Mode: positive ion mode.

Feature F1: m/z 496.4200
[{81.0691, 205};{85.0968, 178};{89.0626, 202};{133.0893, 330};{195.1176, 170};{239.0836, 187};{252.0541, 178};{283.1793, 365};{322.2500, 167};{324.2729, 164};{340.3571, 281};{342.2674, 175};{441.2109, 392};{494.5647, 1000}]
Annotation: Tentative composition C26H58NO7+. Much of the strong signal is not assigned to this ion. It comes off at 8.4 min.

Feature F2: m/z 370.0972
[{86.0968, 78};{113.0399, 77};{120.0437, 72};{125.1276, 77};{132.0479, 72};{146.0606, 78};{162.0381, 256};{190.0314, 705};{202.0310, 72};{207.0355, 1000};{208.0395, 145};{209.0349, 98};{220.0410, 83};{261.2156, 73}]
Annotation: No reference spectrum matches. No formula scored well. Mass differences fit C6H12O6 to 190.0314. Small ions: 86.0968 C5H12N+. It comes off at 7.1 min.

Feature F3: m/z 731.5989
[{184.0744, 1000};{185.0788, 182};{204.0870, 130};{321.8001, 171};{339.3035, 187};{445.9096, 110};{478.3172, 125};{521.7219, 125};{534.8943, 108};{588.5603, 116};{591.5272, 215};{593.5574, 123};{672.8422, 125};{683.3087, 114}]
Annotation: The ion is C41H84N2O6P+. This scan alone may not settle the call. It comes off at 13.4 min.

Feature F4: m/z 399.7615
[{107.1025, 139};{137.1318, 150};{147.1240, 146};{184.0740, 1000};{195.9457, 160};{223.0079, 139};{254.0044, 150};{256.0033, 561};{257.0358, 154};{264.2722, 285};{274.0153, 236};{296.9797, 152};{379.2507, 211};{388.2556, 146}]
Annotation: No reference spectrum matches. No formula scored well. Small ions: 147.1240 C5H15N4O+, 137.1318 C10H17+. It comes off at 13.4 min.

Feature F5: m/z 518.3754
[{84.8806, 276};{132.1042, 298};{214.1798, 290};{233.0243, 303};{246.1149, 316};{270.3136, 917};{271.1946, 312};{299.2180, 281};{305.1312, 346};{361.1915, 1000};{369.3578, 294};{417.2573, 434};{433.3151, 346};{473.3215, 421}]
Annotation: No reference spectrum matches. No formula scored well. It comes off at 9.8 min.

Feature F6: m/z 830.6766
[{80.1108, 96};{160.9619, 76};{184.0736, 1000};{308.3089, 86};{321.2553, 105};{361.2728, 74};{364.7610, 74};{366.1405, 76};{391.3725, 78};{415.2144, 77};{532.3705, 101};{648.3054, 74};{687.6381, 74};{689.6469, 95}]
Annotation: Tentative composition C47H94N2O7P+. The selected precursor is its M+1 isotope peak. (p = 0.64). It comes off at 7.6 min.

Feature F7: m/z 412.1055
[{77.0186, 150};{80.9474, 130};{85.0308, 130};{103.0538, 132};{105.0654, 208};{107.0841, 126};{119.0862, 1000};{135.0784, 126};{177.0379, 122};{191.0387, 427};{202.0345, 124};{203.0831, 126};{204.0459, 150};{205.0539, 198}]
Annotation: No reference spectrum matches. Formula candidates: C19H18ClF3N3O2+, score 0.15. Small ions: 119.0862 C9H11+, 103.0538 C8H7+. It comes off at 6.2 min.

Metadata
Source given for the study: Homo sapiens
MS platform: maXis
Preparation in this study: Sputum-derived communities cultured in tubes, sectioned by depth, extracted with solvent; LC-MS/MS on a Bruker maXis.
Material: sputum culture section
Dataset: 3D WinCF Tubes
Keywords: cystic fibrosis
Accession: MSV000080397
